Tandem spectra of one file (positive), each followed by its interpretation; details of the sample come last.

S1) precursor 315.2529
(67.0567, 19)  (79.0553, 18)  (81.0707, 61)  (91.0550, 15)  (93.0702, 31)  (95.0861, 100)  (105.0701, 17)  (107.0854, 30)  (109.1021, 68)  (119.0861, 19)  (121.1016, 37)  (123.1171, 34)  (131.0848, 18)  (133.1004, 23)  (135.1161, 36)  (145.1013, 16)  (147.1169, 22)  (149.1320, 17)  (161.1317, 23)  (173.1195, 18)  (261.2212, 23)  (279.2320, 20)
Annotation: Likely formula C18H34O4 ([M+H]+, ion C18H35O4+). Elutes at 5.8 min.
Candidates for C18H34O4 [M+H]+, with the chance of each: 18-hydroxy-(9,10)-epoxy-octadecanoate, O=C(O)CCCCCCCC1OC1CCCCCCCCO (0.11); none of these (0.89)
Peak assignments: 81.0707 C6H9+; 91.0550 C7H7+; 93.0702 C7H9+; 95.0861 C7H11+; 105.0701 C8H9+; 107.0854 C8H11+; 109.1021 C8H13+; 119.0861 C9H11+; 121.1016 C9H13+; 123.1171 C9H15+; 131.0848 C10H11+; 133.1004 C10H13+; 135.1161 C10H15+; 145.1013 C11H13+; 147.1169 C11H15+; 149.1320 C11H17+; 161.1317 C12H17+; 261.2212 C18H29O+; 279.2320 C18H31O2+

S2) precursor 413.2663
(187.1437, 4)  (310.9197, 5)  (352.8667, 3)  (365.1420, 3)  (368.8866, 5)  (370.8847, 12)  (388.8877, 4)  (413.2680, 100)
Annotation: Ion formula C24H38NaO4+; adduct and structure open. A better scan would help confirm this. Elutes at 5.9 min.

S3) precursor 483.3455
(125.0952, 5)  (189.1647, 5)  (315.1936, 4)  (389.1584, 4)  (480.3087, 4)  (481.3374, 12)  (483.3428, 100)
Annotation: Best ion formula, uncertain: C29H48NaO4+. Another ion of the same compound would help confirm this. Elutes at 6.6 min.

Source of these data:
Sample origin: Mus musculus
MS platform: maXis
Study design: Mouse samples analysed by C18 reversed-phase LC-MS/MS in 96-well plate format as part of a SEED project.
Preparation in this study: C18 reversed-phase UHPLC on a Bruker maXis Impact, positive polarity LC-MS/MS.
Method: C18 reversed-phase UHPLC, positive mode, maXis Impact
Project: SEED - select analysis files
